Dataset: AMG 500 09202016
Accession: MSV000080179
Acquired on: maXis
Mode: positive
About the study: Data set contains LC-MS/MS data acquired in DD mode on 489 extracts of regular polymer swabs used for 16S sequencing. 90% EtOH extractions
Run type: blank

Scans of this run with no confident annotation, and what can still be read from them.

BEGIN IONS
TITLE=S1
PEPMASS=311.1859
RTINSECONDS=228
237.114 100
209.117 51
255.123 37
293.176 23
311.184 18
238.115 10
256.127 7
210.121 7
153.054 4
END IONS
Ion formula probably C17H27O5+. A better scan would help confirm this.
Annotated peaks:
- 153.054 C8H9O3+
- 209.117 C12H17O3+
- 255.123 C13H19O5+
- 293.176 C17H25O4+
- 311.184 C17H27O5+ (precursor)

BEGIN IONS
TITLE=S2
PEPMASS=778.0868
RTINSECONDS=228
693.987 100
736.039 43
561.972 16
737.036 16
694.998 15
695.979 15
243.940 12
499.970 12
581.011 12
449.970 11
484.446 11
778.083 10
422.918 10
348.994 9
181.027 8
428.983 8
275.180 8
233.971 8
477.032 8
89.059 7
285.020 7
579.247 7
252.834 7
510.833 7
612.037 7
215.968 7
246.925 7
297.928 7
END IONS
Mass differences fit C3H6 to 736.039. By mass alone: 89.059 C4H9O2+. Formula: undetermined. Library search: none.

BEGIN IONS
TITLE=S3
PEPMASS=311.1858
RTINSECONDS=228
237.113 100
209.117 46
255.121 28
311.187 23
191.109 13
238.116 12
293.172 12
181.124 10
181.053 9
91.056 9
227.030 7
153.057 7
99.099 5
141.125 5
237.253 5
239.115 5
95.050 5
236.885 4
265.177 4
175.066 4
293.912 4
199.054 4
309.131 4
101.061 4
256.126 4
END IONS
Ion formula probably C17H27O5+. A better scan would help confirm this.
Annotated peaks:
- 101.061 C5H9O2+
- 209.117 C12H17O3+
- 237.113 C13H17O4+
- 255.121 C13H19O5+
- 311.187 C17H27O5+ (precursor)

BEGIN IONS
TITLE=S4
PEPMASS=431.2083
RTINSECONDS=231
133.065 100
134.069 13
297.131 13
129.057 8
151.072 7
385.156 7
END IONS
Ion formula probably C24H31O7+. A better scan would help confirm this.
Annotated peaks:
- 133.065 C9H9O+

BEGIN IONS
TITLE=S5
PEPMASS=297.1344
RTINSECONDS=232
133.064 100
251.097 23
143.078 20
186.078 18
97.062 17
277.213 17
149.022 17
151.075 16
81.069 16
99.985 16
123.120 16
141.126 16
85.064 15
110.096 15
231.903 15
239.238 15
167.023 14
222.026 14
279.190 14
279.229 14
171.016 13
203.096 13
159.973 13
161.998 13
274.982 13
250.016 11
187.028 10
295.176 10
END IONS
Mass differences fit C6H10O4 to 151.075. By mass alone: 110.096 C7H12N+, 81.069 C6H9+. Formula candidates: C16H17N4O2+, score 0.19. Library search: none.

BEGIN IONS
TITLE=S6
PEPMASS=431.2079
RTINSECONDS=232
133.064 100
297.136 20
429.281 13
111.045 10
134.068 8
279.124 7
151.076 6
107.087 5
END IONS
Ion formula probably C24H31O7+. A better scan would help confirm this.
Annotated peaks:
- 133.064 C9H9O+
- 151.076 C9H11O2+

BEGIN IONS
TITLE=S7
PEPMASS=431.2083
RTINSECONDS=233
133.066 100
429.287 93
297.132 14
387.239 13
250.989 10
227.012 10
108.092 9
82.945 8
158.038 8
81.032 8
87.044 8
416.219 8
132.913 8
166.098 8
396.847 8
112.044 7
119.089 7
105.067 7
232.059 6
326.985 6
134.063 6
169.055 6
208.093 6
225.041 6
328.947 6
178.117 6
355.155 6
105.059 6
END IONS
Ion formula probably C24H31O7+. A better scan would help confirm this.

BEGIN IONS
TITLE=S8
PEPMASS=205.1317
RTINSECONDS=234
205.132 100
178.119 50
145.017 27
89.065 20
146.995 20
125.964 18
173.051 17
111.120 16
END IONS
Ion formula probably C10H18N2NaO+. A better scan would help confirm this.

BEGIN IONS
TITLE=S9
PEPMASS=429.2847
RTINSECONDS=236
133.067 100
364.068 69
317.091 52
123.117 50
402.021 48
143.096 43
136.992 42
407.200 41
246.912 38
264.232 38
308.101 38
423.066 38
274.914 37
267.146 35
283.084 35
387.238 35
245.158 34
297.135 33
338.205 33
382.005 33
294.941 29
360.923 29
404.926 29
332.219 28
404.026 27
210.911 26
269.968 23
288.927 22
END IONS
Mass differences fit C3H6 to 387.238. By mass alone: 123.117 C9H15+. Formula: undetermined. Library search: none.

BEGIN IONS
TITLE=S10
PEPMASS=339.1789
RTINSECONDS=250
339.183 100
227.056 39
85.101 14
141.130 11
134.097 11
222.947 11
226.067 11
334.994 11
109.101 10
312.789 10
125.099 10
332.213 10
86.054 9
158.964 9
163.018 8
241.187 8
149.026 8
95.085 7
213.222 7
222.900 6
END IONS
By mass alone: 134.097 C9H12N+, 109.101 C8H13+, 95.085 C7H11+, 85.101 C6H13+. Formula: undetermined. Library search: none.

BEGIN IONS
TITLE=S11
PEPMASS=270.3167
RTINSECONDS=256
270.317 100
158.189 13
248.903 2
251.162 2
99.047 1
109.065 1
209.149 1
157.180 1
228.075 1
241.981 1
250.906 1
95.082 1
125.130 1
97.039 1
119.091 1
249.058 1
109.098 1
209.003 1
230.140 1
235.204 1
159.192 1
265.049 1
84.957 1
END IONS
Ion formula probably C18H40N+.
Annotated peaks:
- 158.189 C10H24N+
- 270.317 C18H40N+ (precursor)

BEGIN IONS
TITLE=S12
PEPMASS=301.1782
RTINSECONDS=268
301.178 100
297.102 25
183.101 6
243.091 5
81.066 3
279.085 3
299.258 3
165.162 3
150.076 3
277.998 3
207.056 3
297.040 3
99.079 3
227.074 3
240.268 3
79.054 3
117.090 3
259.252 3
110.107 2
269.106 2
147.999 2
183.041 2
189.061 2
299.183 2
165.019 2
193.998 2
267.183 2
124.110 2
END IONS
Ion formula probably C17H26NaO3+. This ion alone may not settle the call.

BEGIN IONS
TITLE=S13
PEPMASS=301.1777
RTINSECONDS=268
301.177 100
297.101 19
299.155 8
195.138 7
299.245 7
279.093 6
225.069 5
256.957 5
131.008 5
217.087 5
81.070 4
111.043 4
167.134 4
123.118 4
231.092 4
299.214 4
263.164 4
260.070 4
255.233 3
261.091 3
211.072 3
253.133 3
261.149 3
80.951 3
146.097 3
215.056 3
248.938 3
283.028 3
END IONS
Ion formula probably C17H26NaO3+. This ion alone may not settle the call.

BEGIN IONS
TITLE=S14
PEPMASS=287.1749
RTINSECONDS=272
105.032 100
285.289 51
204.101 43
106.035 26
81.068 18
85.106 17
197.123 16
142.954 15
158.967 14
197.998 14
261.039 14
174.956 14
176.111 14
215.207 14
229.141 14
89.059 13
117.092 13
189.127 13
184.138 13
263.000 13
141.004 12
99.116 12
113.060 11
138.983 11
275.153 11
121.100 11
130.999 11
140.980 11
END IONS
Ion C17H23N2O2+, likely [M+H]+ of C17H22N2O2; structure open. Some main peaks are unassigned, so the spectrum may be mixed.

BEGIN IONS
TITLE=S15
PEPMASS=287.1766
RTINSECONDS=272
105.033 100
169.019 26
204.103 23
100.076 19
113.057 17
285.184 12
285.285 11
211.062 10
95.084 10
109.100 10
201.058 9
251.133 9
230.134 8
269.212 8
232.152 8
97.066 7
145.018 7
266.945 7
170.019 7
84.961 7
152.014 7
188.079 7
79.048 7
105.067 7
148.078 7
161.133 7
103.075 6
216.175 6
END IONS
Ion C17H23N2O2+, likely [M+H]+ of C17H22N2O2; structure open. A better scan would help confirm this.
Annotated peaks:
- 100.076 C5H10NO+
- 103.075 C5H11O2+
- 105.033 C7H5O+
- 204.103 C12H14NO2+
- 216.175 C15H22N+

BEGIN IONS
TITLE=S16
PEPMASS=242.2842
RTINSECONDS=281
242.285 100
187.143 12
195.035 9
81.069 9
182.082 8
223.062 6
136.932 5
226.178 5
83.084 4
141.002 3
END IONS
Ion formula C16H36N+; adduct and structure open.

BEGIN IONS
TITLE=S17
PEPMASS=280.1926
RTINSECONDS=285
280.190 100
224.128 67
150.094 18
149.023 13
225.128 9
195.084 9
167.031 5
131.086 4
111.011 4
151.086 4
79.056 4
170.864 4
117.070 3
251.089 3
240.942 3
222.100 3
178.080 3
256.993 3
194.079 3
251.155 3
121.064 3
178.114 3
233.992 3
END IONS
Ion C16H26NO3+, likely [M+H]+ of C16H25NO3; structure open. A better scan would help confirm this.
Annotated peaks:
- 117.070 C9H9+
- 121.064 C8H9O+
- 131.086 C10H11+
- 149.023 C8H5O3+
- 224.128 C12H18NO3+
- 280.190 C16H26NO3+ (precursor)
Possible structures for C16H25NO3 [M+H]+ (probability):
- Axomadol, COc1cccc(C2(O)CC(O)CCC2CN(C)C)c1 36%
- something else 64%

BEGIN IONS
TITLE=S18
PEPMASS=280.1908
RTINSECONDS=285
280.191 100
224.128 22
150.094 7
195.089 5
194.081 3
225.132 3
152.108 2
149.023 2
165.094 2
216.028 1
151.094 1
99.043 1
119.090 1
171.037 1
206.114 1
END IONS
Ion formula C16H26NO3+; adduct and structure open. A better scan would help confirm this.
Annotated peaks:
- 99.043 C5H7O2+
- 149.023 C8H5O3+
- 194.081 C10H12NO3+
- 195.089 C10H13NO3+•
- 224.128 C12H18NO3+
- 280.191 C16H26NO3+ (precursor)

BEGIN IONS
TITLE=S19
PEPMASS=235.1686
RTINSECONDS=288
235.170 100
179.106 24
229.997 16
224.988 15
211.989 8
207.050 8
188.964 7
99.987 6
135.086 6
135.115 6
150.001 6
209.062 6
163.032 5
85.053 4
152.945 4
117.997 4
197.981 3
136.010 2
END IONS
Ion C15H23O2+, likely [M+H]+ of C15H22O2; structure open.
